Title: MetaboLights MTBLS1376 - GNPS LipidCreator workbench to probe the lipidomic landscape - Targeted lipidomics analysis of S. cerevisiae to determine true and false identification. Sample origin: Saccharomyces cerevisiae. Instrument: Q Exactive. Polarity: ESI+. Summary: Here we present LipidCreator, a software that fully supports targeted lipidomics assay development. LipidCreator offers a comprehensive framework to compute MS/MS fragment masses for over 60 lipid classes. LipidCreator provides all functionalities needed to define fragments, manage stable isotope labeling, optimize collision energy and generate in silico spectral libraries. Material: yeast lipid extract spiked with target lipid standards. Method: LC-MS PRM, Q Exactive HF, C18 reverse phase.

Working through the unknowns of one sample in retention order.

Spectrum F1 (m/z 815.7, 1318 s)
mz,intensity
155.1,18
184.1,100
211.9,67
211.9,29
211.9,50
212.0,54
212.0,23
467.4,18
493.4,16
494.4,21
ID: The ion is C47H96N2O6P+. This scan alone may not settle the call.

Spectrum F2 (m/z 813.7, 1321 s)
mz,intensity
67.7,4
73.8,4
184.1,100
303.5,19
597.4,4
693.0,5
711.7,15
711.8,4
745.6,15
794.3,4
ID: C47H94N2O6P+; most likely C47H93N2O6P as [M+H]+. No structure assigned. This scan alone may not settle the call. Estimated probability 0.78.

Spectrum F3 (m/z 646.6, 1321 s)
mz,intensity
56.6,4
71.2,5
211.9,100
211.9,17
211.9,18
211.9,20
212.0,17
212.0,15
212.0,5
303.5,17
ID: Reads as inorganic or metal-containing ion. This scan alone may not settle the call. Estimated probability 0.78.

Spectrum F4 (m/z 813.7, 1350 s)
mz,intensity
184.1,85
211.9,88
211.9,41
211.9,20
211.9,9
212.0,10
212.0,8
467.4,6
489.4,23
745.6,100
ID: The ion is C47H94N2O6P+. This scan alone may not settle the call.

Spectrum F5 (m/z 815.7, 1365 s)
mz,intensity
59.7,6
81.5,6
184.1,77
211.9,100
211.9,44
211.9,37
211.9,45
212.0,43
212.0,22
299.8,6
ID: Tentative composition C47H94N2O6P+. What was isolated is the M+2 isotope of that ion.

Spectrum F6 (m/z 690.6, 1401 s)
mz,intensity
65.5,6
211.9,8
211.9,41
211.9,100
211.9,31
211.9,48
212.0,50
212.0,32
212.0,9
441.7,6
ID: Reads as inorganic or metal-containing ion. This scan alone may not settle the call. Estimated probability 0.77.

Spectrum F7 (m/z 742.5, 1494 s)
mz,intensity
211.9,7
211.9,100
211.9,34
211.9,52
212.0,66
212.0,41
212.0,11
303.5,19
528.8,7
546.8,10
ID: Tentative composition C41H77NO8P+. This spectrum alone may not be enough to confirm it.

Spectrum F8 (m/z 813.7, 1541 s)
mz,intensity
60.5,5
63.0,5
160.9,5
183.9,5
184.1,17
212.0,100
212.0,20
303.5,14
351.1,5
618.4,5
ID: The ion is C47H94N2O6P+. This scan alone may not settle the call.

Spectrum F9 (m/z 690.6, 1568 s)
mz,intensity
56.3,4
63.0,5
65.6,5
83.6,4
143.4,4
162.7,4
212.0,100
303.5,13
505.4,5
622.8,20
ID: Reads as inorganic or metal-containing ion. This scan alone may not settle the call. Estimated probability 0.78.
